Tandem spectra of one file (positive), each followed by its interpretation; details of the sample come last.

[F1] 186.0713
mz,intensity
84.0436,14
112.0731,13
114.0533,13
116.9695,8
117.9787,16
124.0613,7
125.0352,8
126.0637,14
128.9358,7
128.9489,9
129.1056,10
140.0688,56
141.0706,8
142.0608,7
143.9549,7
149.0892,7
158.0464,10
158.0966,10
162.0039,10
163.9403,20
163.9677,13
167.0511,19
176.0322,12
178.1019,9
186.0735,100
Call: Low-mass fragments fit 114.0533 C5H8NO2+. Observed at 0.7 min.

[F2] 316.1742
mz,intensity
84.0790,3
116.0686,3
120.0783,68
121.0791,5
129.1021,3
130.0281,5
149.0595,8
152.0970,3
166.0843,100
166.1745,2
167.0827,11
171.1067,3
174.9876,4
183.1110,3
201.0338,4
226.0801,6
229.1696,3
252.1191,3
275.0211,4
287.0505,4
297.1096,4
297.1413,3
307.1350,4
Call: Candidate ion formulas, none certain: C15H26NO6+, score 0.46. Observed at 1.1 min.

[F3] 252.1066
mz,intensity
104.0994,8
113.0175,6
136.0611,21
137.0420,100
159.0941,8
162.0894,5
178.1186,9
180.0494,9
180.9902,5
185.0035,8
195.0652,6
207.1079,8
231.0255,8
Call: Tentative composition C10H14N5O3+. This scan alone may not settle the call. Some main peaks are unassigned, so the spectrum may be mixed. Observed at 1.2 min.

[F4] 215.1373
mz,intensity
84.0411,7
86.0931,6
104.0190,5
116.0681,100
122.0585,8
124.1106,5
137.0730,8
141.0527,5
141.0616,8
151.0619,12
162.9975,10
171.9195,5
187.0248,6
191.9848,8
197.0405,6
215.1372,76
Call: Tentative composition C10H19N2O3+. Estimated probability 0.61. Observed at 1.8 min.
Peaks: 215.1372: precursor; 141.0527: C7H9O3+ loss of C3H10N2; 124.1106: C8H14N+ loss of C2H5NO3; 122.0585: C7H8NO+ loss of C3H11NO2; 116.0681: C5H10NO2+ loss of C5H9NO
Candidates for C10H18N2O3 [M+H]+, with the chance of each: Valylproline, CC(C)C(N)C(=O)N1CCCC1C(=O)O 25%; none of these 75%

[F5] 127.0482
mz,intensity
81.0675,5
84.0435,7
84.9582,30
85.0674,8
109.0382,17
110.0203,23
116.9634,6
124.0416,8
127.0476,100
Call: Neutral losses: NH3 to 110.0203, H2O to 109.0382. Low-mass fragments fit 84.0435 C4H6NO+. Observed at 1.8 min.

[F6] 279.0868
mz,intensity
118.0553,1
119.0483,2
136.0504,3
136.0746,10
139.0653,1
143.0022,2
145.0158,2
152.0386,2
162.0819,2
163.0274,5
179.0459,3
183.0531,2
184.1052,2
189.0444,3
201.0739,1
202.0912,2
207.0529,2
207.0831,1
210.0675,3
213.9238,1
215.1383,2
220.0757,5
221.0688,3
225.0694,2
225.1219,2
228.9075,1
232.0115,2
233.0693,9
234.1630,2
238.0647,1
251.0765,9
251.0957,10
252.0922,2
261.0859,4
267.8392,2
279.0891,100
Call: No confident match or formula. Observed at 2.0 min.

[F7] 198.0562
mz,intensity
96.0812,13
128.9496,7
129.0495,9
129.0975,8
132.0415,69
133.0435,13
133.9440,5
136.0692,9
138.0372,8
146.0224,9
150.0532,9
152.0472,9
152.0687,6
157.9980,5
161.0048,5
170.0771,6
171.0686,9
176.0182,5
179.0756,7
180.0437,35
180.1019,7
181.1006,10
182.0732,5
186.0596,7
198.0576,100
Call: Neutral losses: H2O to 180.0437, CH4S to 150.0532. Observed at 2.1 min.

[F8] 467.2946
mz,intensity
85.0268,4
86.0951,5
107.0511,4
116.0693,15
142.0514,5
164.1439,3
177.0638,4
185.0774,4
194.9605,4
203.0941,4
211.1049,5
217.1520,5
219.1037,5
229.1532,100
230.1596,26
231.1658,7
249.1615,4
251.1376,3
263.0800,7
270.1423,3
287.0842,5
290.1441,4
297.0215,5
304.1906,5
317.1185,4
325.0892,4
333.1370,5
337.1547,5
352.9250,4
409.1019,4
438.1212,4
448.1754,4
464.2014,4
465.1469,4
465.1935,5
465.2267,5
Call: Low-mass fragments fit 116.0693 C5H10NO2+, 86.0951 C5H12N+. Observed at 2.3 min.

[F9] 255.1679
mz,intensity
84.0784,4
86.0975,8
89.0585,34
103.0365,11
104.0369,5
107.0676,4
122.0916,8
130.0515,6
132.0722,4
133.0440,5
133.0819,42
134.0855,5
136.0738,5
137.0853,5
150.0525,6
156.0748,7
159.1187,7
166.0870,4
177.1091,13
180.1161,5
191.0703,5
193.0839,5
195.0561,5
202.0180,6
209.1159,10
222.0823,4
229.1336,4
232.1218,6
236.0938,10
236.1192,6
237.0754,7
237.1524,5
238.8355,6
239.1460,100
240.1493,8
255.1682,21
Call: Low-mass fragments fit 103.0365 C4H7O3+, 89.0585 C4H9O2+. Observed at 2.3 min.

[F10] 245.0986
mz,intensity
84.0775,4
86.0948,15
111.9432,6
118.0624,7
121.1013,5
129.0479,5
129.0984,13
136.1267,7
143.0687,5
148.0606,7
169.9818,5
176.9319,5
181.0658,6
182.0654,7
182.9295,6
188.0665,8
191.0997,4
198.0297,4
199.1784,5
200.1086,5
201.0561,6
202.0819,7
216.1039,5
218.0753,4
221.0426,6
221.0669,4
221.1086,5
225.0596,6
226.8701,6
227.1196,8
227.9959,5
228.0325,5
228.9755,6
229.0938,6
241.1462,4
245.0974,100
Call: Low-mass fragments fit 86.0948 C5H12N+. Observed at 2.4 min.

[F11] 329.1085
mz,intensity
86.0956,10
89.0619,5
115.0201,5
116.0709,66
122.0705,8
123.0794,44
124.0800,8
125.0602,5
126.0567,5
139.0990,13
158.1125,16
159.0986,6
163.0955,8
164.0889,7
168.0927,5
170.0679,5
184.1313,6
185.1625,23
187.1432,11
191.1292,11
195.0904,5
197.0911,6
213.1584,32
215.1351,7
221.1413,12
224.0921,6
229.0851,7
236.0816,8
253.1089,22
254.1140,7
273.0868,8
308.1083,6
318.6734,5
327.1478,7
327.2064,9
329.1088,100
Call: Tentative composition C17H17N2O5+. This scan alone may not settle the call. Observed at 2.6 min.

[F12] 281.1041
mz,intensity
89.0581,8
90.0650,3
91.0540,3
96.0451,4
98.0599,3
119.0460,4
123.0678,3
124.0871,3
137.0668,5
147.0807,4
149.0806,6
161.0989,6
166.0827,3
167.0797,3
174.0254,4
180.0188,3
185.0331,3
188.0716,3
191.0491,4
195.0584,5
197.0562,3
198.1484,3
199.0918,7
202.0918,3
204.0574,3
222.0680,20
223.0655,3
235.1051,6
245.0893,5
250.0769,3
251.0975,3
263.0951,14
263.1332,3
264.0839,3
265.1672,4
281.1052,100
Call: Low-mass fragments fit 98.0599 C5H8NO+, 91.0540 C7H7+, 89.0581 C4H9O2+. Candidate ion formulas, none certain: C12H17N4O2S+, score 0.24. Observed at 2.6 min.

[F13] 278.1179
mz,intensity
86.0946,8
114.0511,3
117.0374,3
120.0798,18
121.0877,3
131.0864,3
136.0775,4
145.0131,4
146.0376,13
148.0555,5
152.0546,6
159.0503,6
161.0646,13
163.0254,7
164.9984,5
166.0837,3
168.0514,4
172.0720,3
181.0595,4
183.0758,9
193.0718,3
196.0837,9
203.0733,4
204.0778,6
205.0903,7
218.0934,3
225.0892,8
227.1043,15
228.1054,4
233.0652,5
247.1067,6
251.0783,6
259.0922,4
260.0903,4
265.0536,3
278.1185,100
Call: Low-mass fragments fit 120.0798 C8H10N+, 86.0946 C5H12N+. Observed at 3.0 min.

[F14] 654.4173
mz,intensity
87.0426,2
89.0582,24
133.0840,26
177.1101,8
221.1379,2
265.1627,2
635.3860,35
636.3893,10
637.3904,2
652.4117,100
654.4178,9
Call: Tentative composition C28H62NO15+. The selected precursor is its M+2 isotope peak. Observed at 3.2 min.

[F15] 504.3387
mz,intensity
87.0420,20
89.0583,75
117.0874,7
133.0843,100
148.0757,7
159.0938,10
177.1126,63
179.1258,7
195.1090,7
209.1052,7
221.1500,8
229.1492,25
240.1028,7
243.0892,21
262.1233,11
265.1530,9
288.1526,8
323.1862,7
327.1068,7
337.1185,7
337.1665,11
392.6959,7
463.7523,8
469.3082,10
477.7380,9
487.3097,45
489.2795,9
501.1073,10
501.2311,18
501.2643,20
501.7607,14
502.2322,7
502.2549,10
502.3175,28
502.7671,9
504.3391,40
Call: Neutral losses: NH3 to 487.3097. Low-mass fragments fit 89.0583 C4H9O2+, 87.0420 C4H7O2+. Observed at 3.3 min.

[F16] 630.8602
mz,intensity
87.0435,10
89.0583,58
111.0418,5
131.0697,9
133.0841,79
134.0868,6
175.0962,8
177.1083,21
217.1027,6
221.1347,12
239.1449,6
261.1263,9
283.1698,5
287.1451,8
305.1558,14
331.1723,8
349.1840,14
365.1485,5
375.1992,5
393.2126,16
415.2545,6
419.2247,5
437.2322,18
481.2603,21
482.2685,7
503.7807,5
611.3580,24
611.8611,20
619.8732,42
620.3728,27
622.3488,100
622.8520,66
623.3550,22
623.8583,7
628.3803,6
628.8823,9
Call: Low-mass fragments fit 89.0583 C4H9O2+, 87.0435 C4H7O2+. Observed at 3.5 min.

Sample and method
Source: Homo sapiens
Mass spectrometer: maXis
Study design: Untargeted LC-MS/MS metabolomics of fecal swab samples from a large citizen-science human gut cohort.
Clinical group: unhealthy (not otherwise specified)
Extract: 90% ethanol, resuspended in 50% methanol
Material: feces
Study: AmericanGut3K dataset
Tags: Fecal
